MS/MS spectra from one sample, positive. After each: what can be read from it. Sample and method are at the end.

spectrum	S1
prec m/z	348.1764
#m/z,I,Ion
74.0607,6,C3H8NO+
80.0501,3,
84.0450,2,
86.0970,100,C5H12N+
88.0399,5,C3H6NO2+
97.0290,3,
102.0554,4,
120.0658,15,C4H10NO3+
124.0759,6,C7H10NO+
130.0500,10,C5H8NO3+
136.0619,19,
142.0863,6,C7H12NO2+
157.1335,3,
160.0969,3,
173.1285,4,C8H17N2O2+
183.1128,13,C9H15N2O2+
201.1235,19,C9H17N2O3+
217.0820,25,C8H13N2O5+
229.1183,26,C10H17N2O4+
235.0925,11,C8H15N2O6+
267.8828,21,
285.8934,13,
330.1655,9,C14H24N3O6+ (H2O lost)
//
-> [M+H]+ of C14H25N3O7; a weak lead is Ile-Asp-Thr, CCC(C)C(N)C(=O)NC(CC(=O)O)C(=O)NC(C(=O)O)C(C)O or something close to it. Likely class: Polypeptides. (p = 0.52). Retention 3.8 min.
Chance of each structure for C14H25N3O7 [M+H]+: Ile-Asp-Thr, CCC(C)C(N)C(=O)NC(CC(=O)O)C(=O)NC(C(=O)O)C(C)O, p=35%; Leu-Asp-Thr, CC(C)CC(N)C(=O)NC(CC(=O)O)C(=O)NC(C(=O)O)C(C)O, p=5%; none of these, p=60%

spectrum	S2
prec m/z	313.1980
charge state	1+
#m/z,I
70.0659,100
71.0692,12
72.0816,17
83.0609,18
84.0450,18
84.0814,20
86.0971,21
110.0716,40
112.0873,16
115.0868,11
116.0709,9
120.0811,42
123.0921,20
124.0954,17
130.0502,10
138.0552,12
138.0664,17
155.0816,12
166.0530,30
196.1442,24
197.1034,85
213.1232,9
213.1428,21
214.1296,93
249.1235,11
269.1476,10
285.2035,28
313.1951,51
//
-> Mass differences fit CO to 285.2035. Fragments with one fitting formula: 138.0664 C6H8N3O+, 112.0873 C5H10N3+, 110.0716 C5H8N3+, 86.0971 C5H12N+, 84.0814 C5H10N+, 84.0450 C4H6NO+, 83.0609 C4H7N2+. Retention 3.5 min.

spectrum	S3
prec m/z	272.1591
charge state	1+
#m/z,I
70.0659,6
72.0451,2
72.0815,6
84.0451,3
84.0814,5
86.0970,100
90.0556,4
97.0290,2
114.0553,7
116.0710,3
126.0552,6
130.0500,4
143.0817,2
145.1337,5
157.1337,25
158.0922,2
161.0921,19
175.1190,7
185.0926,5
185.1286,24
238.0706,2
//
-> Fragments with one fitting formula: 161.0921 C6H13N2O3+, 157.1337 C8H17N2O+, 126.0552 C6H8NO2+, 114.0553 C5H8NO2+, 86.0970 C5H12N+. Retention 3.9 min.

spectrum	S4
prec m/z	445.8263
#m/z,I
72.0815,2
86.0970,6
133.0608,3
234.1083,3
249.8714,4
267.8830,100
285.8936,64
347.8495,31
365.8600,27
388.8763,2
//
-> Likely inorganic or metal-containing ion. (p = 0.80). Retention 3.8 min.

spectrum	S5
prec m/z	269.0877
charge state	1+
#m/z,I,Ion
70.0658,18,C4H8N+
72.0814,12,C4H10N+
83.0611,4,
84.0450,10,C4H6NO+
84.0814,16,C5H10N+
86.0971,12,
110.0717,86,C5H8N3+
120.0809,15,C8H10N+
126.0553,8,C6H8NO2+
127.0505,8,C5H7N2O2+
129.1025,8,
130.0862,6,
136.0620,7,
136.0758,20,C8H10NO+
137.0459,100,C5H5N4O+ from *n1cnc2c(=O)nc[nH]c21
138.0550,6,C7H8NO2+
140.0318,9,
147.1127,6,
152.0709,4,C8H10NO2+
156.0768,59,C6H10N3O2+
158.0126,4,
170.0427,4,
182.0810,6,C9H12NO3+ (CHN3O2 lost)
223.1081,4,
223.1555,4,
251.1030,11,
251.1503,13,
254.1781,10,
//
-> Likely Inosine, O=c1nc[nH]c2c1ncn2C1OC(CO)C(O)C1O (C10H12N4O5, [M+H]+). (p = 0.74). Retention 3.5 min.
Chance of each structure for C10H12N4O5 [M+H]+: Inosine, O=c1nc[nH]c2c1ncn2C1OC(CO)C(O)C1O, p=74%; Allopurinol riboside, OCC1OC(n2ncc3c(O)ncnc32)C(O)C1O, p=4%; none of these, p=22%

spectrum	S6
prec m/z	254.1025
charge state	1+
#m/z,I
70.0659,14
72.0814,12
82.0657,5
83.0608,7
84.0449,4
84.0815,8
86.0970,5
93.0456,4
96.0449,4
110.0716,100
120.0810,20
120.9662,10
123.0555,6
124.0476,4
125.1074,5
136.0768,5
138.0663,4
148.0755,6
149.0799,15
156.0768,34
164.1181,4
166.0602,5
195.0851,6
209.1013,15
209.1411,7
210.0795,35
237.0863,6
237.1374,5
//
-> Fragments with one fitting formula: 123.0555 C6H7N2O+, 120.0810 C8H10N+, 110.0716 C5H8N3+, 86.0970 C5H12N+, 84.0815 C5H10N+, 83.0608 C4H7N2+, 82.0657 C5H8N+, 72.0814 C4H10N+. Retention 4.0 min.

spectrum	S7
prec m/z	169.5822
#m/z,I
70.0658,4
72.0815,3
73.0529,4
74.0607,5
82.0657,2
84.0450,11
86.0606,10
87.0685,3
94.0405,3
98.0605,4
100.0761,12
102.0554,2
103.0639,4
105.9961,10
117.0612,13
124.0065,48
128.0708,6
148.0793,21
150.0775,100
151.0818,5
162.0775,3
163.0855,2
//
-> Not annotated. Retention 3.6 min.

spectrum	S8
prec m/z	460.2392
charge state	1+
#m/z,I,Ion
70.0658,85,C4H8N+
72.0815,40,C4H10N+
84.0450,30,C4H6NO+
84.0814,50,C5H10N+
86.0970,100,C5H12N+
101.0716,13,C4H9N2O+
102.0553,15,C4H8NO2+
129.1025,57,C6H13N2O+
130.0500,25,C5H8NO3+
130.0867,10,C6H12NO2+
147.0763,28,C5H11N2O3+
147.1127,18,C6H15N2O2+
155.0818,11,C7H11N2O2+
157.1333,13,C8H17N2O+
158.0926,11,C6H12N3O2+
173.1289,22,C8H17N2O2+
175.1193,11,C6H15N4O2+
200.1032,11,C8H14N3O3+
201.0873,12,C8H13N2O4+
201.1232,12,C9H17N2O3+
203.1029,14,C8H15N2O4+
215.1397,14,C10H19N2O3+
218.1138,24,C8H16N3O4+
243.1343,12,C11H19N2O4+
245.1133,14,C10H17N2O5+
246.1178,15,
258.1083,10,C10H16N3O5+
460.2437,30,C19H34N5O8+ precursor
//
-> C19H34N5O8+; most likely C19H33N5O8 as [M+H]+. No structure assigned. (p = 0.90). Retention 3.4 min.

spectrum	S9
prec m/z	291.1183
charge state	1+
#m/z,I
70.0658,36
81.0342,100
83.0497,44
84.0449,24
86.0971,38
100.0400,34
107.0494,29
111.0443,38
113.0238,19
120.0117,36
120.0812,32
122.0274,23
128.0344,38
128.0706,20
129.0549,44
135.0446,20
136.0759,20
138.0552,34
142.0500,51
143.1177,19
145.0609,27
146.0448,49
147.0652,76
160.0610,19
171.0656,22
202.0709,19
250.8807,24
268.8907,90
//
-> Mass differences fit C6H10O4 to 145.0609. Fragments with one fitting formula: 171.0656 C8H11O4+, 160.0610 C6H10NO4+, 146.0448 C5H8NO4+, 145.0609 C5H9N2O3+, 143.1177 C7H15N2O+, 142.0500 C6H8NO3+, 138.0552 C7H8NO2+, 136.0759 C8H10NO+, 129.0549 C6H9O3+, 128.0706 C6H10NO2+, 128.0344 C5H6NO3+, 120.0812 C8H10N+, 113.0238 C5H5O3+, 111.0443 C6H7O2+, 107.0494 C7H7O+, 100.0400 C4H6NO2+, 86.0971 C5H12N+, 84.0449 C4H6NO+, 83.0497 C5H7O+, 81.0342 C5H5O+. Retention 3.8 min.

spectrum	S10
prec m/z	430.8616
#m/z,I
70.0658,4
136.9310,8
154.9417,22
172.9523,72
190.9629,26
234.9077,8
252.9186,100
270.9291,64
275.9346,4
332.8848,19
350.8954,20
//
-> Likely inorganic or metal-containing ion. (p = 0.80). Retention 3.8 min.

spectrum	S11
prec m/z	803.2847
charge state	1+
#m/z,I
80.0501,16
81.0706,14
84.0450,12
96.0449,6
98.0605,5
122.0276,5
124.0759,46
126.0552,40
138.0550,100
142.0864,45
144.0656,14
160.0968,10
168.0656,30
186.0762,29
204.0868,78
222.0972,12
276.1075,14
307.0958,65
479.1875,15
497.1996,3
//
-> Fragments with one fitting formula: 168.0656 C8H10NO3+, 160.0968 C7H14NO3+, 144.0656 C6H10NO3+, 142.0864 C7H12NO2+, 138.0550 C7H8NO2+, 126.0552 C6H8NO2+, 124.0759 C7H10NO+, 96.0449 C5H6NO+, 84.0450 C4H6NO+, 81.0706 C6H9+, 80.0501 C5H6N+. Retention 3.9 min.

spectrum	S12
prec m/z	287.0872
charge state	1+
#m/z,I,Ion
70.0658,51,C4H8N+
71.0692,16,
72.0815,17,C4H10N+
84.0450,10,C4H6NO+
84.0814,12,C5H10N+
85.0290,14,C4H5O2+
86.0970,10,C5H12N+
96.0448,4,C5H6NO+
111.0559,5,C5H7N2O+
115.0505,13,C4H7N2O2+
116.0709,11,C5H10NO2+
117.0747,4,
128.0707,5,C6H10NO2+
129.1024,6,
137.0459,6,
141.1023,8,C7H13N2O+
142.0865,13,C7H12NO2+
142.1055,7,
143.1179,5,
144.1021,6,
169.0972,6,C8H13N2O2+
170.1010,8,
199.0714,13,C8H11N2O4+ (C3H4O3 lost)
215.1395,9,
216.1426,26,
241.0817,9,C10H13N2O5+ (CH2O2 lost)
245.0770,63,C9H13N2O6+ (C2H2O lost)
287.0885,100,C11H15N2O7+ precursor
//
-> C11H15N2O7+; most likely C11H14N2O7 as [M+H]+. No structure assigned. (p = 0.75). Retention 3.4 min.

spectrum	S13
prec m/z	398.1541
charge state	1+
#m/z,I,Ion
70.0659,15,C4H8N+
84.0451,5,C4H6NO+
84.0813,4,C5H10N+
86.0970,5,C5H12N+
87.0558,3,
88.0761,4,
101.0717,5,C4H9N2O+
110.0717,20,C5H8N3+
123.0113,3,
128.0706,6,C6H10NO2+
136.0759,36,C8H10NO+
144.0658,3,
155.0817,3,
156.0765,5,C6H10N3O2+
160.0757,4,C10H10NO+
178.0862,4,
188.0923,5,C8H14NO4+
189.0965,5,
189.1236,3,
210.0796,100,C13H10N2O+•
211.0831,17,
217.0820,4,
223.1077,22,C11H15N2O3+
235.0920,3,
237.1237,3,
251.1031,5,C12H15N2O4+
370.2553,4,
398.1508,5,
//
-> [M+H]+ of C17H23N3O8; a weak lead is Tyr-Ser-Glu, NC(Cc1ccc(O)cc1)C(=O)NC(CO)C(=O)NC(CCC(=O)O)C(=O)O or something close to it. (p = 0.50). Retention 3.3 min.

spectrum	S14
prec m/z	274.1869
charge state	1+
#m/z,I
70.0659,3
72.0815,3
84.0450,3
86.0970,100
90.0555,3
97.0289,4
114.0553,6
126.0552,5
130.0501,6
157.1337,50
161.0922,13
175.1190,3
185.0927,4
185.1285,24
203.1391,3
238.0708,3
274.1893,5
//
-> Fragments with one fitting formula: 161.0922 C6H13N2O3+, 157.1337 C8H17N2O+. Formula candidates: C11H24N5O3+ (85% of fragment height). Retention 3.7 min.

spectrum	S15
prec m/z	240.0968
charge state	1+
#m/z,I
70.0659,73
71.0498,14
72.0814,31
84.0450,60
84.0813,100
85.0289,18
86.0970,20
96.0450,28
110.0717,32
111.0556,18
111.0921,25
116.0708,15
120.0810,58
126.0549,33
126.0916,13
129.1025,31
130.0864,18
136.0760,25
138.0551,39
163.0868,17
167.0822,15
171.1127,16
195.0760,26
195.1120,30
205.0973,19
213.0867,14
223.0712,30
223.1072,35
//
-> Mass differences fit NH3 to 223.0712, HCN to 213.0867, CH3NO to 195.0760, C5H7NO3 to 111.0556. Fragments with one fitting formula: 171.1127 C8H15N2O2+, 167.0822 C8H11N2O2+, 138.0551 C7H8NO2+, 136.0760 C8H10NO+, 130.0864 C6H12NO2+, 129.1025 C6H13N2O+, 126.0916 C7H12NO+, 126.0549 C6H8NO2+, 116.0708 C5H10NO2+, 111.0921 C6H11N2+, 111.0556 C5H7N2O+, 110.0717 C5H8N3+, 96.0450 C5H6NO+, 86.0970 C5H12N+, 85.0289 C4H5O2+, 84.0813 C5H10N+, 84.0450 C4H6NO+, 72.0814 C4H10N+, 71.0498 C4H7O+. Retention 3.7 min.

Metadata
Organism: Streptomyces clavuligerus
This injection: strain: ATCC 27064
Dataset: Streptomyces clavuligerus Lab
MassIVE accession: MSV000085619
